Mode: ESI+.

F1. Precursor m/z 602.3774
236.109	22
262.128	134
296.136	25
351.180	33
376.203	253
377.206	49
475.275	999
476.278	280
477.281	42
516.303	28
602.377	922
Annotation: Unassigned. Retention time: 3.9 min.

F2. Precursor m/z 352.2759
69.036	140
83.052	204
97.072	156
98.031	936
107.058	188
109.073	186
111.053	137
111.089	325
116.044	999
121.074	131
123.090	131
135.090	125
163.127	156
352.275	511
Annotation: Unknown. Retention time: 3.9 min.

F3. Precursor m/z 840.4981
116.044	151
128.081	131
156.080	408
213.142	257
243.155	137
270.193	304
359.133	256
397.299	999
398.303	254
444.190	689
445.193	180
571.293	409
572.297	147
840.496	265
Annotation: By mass alone: 128.081 C5H10N3O+. Retention time: 3.5 min.

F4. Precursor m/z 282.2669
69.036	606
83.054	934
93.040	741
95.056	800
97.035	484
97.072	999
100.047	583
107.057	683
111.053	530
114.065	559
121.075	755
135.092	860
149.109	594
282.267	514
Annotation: No confident match or formula. Retention time: 4.5 min.

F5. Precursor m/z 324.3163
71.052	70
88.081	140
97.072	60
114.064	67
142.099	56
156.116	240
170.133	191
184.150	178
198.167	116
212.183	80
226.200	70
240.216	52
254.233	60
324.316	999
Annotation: Unassigned. Retention time: 5.2 min.

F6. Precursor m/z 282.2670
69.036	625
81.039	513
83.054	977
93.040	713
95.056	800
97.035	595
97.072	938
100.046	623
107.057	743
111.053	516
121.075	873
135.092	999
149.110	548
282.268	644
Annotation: Unassigned. Retention time: 4.4 min.

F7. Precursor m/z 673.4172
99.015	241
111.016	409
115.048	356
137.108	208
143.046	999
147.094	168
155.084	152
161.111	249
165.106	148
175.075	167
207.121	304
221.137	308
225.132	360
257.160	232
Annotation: By mass alone: 137.108 C8H13N2+. Retention time: 4.2 min.

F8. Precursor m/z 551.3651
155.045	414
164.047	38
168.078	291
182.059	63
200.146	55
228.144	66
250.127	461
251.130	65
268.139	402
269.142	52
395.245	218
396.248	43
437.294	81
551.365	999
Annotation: By mass alone: 155.045 C6H7N2O3+. Retention time: 3.6 min.

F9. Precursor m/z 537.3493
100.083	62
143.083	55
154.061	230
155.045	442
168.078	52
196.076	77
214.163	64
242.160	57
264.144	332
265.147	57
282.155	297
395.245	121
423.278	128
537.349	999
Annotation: By mass alone: 155.045 C6H7N2O3+, 154.061 C6H8N3O2+. Retention time: 3.3 min.

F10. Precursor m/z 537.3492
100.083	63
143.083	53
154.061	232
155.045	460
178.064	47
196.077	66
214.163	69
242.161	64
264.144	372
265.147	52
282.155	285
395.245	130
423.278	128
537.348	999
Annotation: By mass alone: 155.045 C6H7N2O3+, 154.061 C6H8N3O2+. Retention time: 3.3 min.

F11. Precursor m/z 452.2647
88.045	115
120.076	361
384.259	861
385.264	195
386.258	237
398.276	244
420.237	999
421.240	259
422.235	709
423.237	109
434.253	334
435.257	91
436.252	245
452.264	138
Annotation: Losses from the precursor: H2O to 434.253, CH4O to 420.237. Retention time: 4.7 min.

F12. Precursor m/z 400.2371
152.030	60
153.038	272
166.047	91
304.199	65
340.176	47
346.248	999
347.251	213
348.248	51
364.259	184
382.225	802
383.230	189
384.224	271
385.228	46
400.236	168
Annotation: Losses from the precursor: H2O to 382.225, HCl to 364.259. Formula candidates: C20H35ClN3O3+ 0.13. Retention time: 5.0 min.

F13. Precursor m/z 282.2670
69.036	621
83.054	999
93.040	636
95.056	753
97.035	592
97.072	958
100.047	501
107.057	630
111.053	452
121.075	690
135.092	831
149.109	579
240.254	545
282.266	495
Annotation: No annotation. Retention time: 4.5 min.

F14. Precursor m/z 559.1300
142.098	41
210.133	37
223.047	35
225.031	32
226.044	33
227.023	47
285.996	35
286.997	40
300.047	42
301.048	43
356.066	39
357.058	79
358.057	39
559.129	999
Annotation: Ion formula probably C26H25ClN6NaO3S+. This scan alone may not settle the call. Confidence 0.73. Retention time: 5.1 min.
Ranked candidates for C26H25ClN6O3S [M+Na]+: N#CCCN(C1CCCC1)S(=O)(=O)c1ccc(Nc2ncc3c(n2)-c2ccc(Cl)cc2NC(=O)C3)cc1: 0.08; [C-]#[N+]CCN(C1CCCC1)S(=O)(=O)c1ccc(Nc2ncc3c(n2)-c2ccc(Cl)cc2NC(=O)C3)cc1: 0.03; not listed: 0.89

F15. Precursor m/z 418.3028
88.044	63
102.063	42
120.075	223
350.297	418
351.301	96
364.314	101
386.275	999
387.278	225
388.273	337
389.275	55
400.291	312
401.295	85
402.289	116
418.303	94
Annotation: Losses from the precursor: H2O to 400.291, CH4O to 386.275. Retention time: 4.4 min.

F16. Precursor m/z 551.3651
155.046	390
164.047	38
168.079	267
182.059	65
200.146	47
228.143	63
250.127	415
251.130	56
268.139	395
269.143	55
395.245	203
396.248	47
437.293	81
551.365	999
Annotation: By mass alone: 155.046 C6H7N2O3+. Retention time: 3.6 min.

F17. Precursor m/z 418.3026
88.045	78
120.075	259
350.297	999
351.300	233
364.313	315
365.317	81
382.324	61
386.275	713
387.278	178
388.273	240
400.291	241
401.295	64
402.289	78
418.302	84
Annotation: Losses from the precursor: H2O to 400.291, CH4O to 386.275. Retention time: 4.5 min.

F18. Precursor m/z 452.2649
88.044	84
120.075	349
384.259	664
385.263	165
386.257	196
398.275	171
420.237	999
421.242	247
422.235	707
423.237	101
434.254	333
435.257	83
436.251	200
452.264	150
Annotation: Losses from the precursor: H2O to 434.254, CH4O to 420.237. Retention time: 4.6 min.

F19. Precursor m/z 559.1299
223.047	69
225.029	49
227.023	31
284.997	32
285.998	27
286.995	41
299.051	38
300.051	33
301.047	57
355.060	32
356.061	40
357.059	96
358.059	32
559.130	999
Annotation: Ion formula probably C26H25ClN6NaO3S+. This scan alone may not settle the call. Confidence 0.74. Retention time: 5.1 min.
Ranked candidates for C26H25ClN6O3S [M+Na]+: N#CCCN(C1CCCC1)S(=O)(=O)c1ccc(Nc2ncc3c(n2)-c2ccc(Cl)cc2NC(=O)C3)cc1: 0.08; [C-]#[N+]CCN(C1CCCC1)S(=O)(=O)c1ccc(Nc2ncc3c(n2)-c2ccc(Cl)cc2NC(=O)C3)cc1: 0.03; not listed: 0.89

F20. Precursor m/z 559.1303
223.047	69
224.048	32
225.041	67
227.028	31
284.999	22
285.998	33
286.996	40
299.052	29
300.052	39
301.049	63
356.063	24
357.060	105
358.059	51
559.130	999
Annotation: Ion formula probably C26H25ClN6NaO3S+. This scan alone may not settle the call. Confidence 0.74. Retention time: 5.0 min.
Ranked candidates for C26H25ClN6O3S [M+Na]+: N#CCCN(C1CCCC1)S(=O)(=O)c1ccc(Nc2ncc3c(n2)-c2ccc(Cl)cc2NC(=O)C3)cc1: 0.08; [C-]#[N+]CCN(C1CCCC1)S(=O)(=O)c1ccc(Nc2ncc3c(n2)-c2ccc(Cl)cc2NC(=O)C3)cc1: 0.03; not listed: 0.89

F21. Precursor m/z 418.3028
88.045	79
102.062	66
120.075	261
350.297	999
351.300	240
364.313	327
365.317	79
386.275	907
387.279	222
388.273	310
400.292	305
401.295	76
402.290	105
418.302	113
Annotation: Losses from the precursor: H2O to 400.292, CH4O to 386.275. Retention time: 4.5 min.

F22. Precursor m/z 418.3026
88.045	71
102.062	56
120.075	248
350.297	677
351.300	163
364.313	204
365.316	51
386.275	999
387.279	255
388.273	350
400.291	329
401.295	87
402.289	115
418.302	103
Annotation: Losses from the precursor: H2O to 400.291, CH4O to 386.275. Retention time: 4.5 min.

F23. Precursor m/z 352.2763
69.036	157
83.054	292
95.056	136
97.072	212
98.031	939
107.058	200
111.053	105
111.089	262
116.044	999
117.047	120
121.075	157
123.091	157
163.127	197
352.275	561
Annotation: By mass alone: 123.091 C7H11N2+. Retention time: 3.9 min.

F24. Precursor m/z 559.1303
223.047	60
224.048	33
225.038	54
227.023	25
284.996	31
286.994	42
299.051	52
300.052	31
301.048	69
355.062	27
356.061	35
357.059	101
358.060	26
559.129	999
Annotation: Ion formula probably C26H25ClN6NaO3S+. This scan alone may not settle the call. Confidence 0.73. Retention time: 5.0 min.
Ranked candidates for C26H25ClN6O3S [M+Na]+: N#CCCN(C1CCCC1)S(=O)(=O)c1ccc(Nc2ncc3c(n2)-c2ccc(Cl)cc2NC(=O)C3)cc1: 0.08; [C-]#[N+]CCN(C1CCCC1)S(=O)(=O)c1ccc(Nc2ncc3c(n2)-c2ccc(Cl)cc2NC(=O)C3)cc1: 0.03; not listed: 0.89

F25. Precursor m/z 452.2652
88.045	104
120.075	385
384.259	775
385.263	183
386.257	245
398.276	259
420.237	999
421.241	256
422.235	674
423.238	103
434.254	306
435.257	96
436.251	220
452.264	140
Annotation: Losses from the precursor: H2O to 434.254, CH4O to 420.237. Retention time: 4.7 min.

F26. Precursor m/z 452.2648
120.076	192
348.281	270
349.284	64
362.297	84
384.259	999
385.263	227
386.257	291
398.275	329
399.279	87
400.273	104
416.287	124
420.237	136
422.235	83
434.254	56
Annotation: Losses from the precursor: CH4O to 420.237, HCl to 416.287. Retention time: 4.0 min.

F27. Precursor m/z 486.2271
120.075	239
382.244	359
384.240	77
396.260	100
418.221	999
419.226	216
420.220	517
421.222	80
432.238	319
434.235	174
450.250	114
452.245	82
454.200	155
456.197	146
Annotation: Losses from the precursor: CH4O to 454.200, HCl to 450.250. Retention time: 4.3 min.

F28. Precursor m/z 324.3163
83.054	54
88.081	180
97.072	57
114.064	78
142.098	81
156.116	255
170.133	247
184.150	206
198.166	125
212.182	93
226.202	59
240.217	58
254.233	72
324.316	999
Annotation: No annotation. Retention time: 5.2 min.

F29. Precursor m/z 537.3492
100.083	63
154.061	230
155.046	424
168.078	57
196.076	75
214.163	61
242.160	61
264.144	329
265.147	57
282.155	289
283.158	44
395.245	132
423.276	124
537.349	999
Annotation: By mass alone: 155.046 C6H7N2O3+, 154.061 C6H8N3O2+. Retention time: 3.2 min.

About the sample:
Organism or sample type: Moorena bouillonii
MS platform: impact HD
Setting: Paracel Islands
Shrimp association: shrimp
Latitude and longitude as deposited: 16.85 N, 112.35 E
Extract: dichloromethane-methanol (2:1)
Material: cyanobacterial biomass
Title: Moorena bouillonii extracts
Tags: Cyanobacterium, Moorena bouillonii
